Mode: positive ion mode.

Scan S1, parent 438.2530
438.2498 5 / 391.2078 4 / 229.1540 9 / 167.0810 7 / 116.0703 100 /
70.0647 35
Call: Fragments with one fitting formula: 167.0810 C8H11N2O2+, 116.0703 C5H10NO2+, 70.0647 C4H8N+. It comes off at 5.9 min.

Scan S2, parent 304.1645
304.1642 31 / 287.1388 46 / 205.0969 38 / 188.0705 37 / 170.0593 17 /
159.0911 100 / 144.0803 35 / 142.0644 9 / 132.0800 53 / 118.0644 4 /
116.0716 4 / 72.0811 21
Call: Likely tryptophylvaline, CC(C)C(NC(=O)C(N)Cc1c[nH]c2ccccc12)C(=O)O or a close isomer (C16H21N3O3, [M+H]+). Estimated probability 0.72. It comes off at 2.8 min.
Peak formulas, by exact mass: 304.1642: C16H22N3O3+ precursor; 287.1388: C16H19N2O3+ (loss of NH3); 205.0969: C11H13N2O2+ (loss of C5H9NO); 188.0705: C11H10NO2+; 170.0593: C11H8NO+; 159.0911: C10H11N2+; 144.0803: C10H10N+; 142.0644: C10H8N+; 132.0800: C9H10N+; 118.0644: C8H8N+; 72.0811: C4H10N+
Structure candidates for C16H21N3O3 [M+H]+, most likely first: tryptophylvaline, CC(C)C(NC(=O)C(N)Cc1c[nH]c2ccccc12)C(=O)O: 72%; something else: 28%

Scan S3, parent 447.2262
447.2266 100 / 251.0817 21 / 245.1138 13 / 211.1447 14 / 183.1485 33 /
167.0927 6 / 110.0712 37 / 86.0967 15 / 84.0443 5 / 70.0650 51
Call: Ion formula probably C19H35N4O6S+. Estimated probability 0.50. It comes off at 1.4 min.
Peak formulas, by exact mass: 447.2266: C19H35N4O6S+ precursor; 245.1138: C10H17N2O5+; 211.1447: C11H19N2O2+; 183.1485: C10H19N2O+; 167.0927: C7H11N4O+; 110.0712: C5H8N3+; 86.0967: C5H12N+; 84.0443: C4H6NO+; 70.0650: C4H8N+

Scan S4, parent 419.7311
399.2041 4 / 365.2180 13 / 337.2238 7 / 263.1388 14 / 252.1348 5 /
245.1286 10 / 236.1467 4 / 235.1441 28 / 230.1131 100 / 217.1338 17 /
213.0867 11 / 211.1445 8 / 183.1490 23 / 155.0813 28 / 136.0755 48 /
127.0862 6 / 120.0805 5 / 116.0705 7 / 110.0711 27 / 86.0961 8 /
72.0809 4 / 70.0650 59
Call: Fragments with one fitting formula: 155.0813 C7H11N2O2+, 136.0755 C8H10NO+, 127.0862 C6H11N2O+, 120.0805 C8H10N+, 116.0705 C5H10NO2+, 110.0711 C5H8N3+, 86.0961 C5H12N+, 70.0650 C4H8N+. It comes off at 5.0 min.

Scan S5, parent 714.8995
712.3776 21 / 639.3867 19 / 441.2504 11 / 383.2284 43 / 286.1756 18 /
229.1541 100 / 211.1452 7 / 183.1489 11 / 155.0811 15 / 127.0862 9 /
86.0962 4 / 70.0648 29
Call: Fragments with one fitting formula: 155.0811 C7H11N2O2+, 127.0862 C6H11N2O+, 70.0648 C4H8N+. It comes off at 7.9 min.

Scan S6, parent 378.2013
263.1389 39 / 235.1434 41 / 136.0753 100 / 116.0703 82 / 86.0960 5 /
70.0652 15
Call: Tentatively Tyr-Val-Pro, CC(C)C(NC(=O)C(N)Cc1ccc(O)cc1)C(=O)N1CCCC1C(=O)O or a related isomer (C19H27N3O5, [M+H]+). Class: Carboxylic acids and derivatives. Estimated probability 0.52. It comes off at 1.6 min.
Peak formulas, by exact mass: 263.1389: C14H19N2O3+; 235.1434: C13H19N2O2+; 136.0753: C8H10NO+; 116.0703: C5H10NO2+; 86.0960: C5H12N+; 70.0652: C4H8N+
Structure candidates for C19H27N3O5 [M+H]+, most likely first: Val-Tyr-Pro, CC(C)C(N)C(=O)NC(Cc1ccc(O)cc1)C(=O)N1CCCC1C(=O)O: 27%; Tyr-Val-Pro, CC(C)C(NC(=O)C(N)Cc1ccc(O)cc1)C(=O)N1CCCC1C(=O)O: 20%; something else: 53%

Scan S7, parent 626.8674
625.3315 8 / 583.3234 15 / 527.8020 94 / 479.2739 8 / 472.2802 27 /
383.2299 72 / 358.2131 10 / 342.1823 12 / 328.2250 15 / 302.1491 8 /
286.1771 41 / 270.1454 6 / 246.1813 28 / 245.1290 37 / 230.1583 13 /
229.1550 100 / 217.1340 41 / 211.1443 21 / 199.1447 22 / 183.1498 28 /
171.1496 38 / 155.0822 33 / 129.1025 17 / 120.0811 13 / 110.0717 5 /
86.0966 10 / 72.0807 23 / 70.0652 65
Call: Fragments with one fitting formula: 129.1025 C6H13N2O+, 120.0811 C8H10N+, 86.0966 C5H12N+, 72.0807 C4H10N+, 70.0652 C4H8N+. It comes off at 5.7 min.

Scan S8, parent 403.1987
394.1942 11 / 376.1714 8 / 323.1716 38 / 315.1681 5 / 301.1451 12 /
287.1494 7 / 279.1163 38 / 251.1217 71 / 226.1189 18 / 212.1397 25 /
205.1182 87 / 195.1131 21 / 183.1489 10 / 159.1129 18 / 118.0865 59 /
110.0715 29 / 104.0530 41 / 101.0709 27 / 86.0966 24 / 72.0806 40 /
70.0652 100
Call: Fragments with one fitting formula: 159.1129 C7H15N2O2+, 118.0865 C5H12NO2+, 110.0715 C5H8N3+, 101.0709 C4H9N2O+, 86.0966 C5H12N+, 72.0806 C4H10N+, 70.0652 C4H8N+. It comes off at 4.7 min.

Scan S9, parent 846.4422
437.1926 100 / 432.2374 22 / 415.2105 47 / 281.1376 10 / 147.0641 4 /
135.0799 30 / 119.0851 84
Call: Fragments with one fitting formula: 135.0799 C9H11O+, 119.0851 C9H11+. It comes off at 10.2 min.

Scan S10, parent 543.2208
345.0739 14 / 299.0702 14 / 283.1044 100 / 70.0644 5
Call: Ion formula probably C28H32N4NaO6+. This ion alone may not settle the call. Estimated probability 0.65. It comes off at 1.8 min.
Peak formulas, by exact mass: 299.0702: C20H11O3+; 283.1044: C14H16N2NaO3+; 70.0644: C4H8N+

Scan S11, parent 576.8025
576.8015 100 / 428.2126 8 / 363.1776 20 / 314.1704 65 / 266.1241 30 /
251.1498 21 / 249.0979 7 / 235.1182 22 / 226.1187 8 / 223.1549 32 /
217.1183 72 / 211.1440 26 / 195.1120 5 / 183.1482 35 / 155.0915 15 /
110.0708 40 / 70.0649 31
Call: Fragments with one fitting formula: 110.0708 C5H8N3+, 70.0649 C4H8N+. It comes off at 2.8 min.

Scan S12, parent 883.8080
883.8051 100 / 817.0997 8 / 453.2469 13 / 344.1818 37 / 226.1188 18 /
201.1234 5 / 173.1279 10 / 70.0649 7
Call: Fragments with one fitting formula: 173.1279 C8H17N2O2+, 70.0649 C4H8N+. It comes off at 7.8 min.

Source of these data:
Acquired on: impact II
Sample metadata: time: 24 h; extract: solid-phase extraction; run type: medium control; medium: LB; treatment: untreated control
Dataset: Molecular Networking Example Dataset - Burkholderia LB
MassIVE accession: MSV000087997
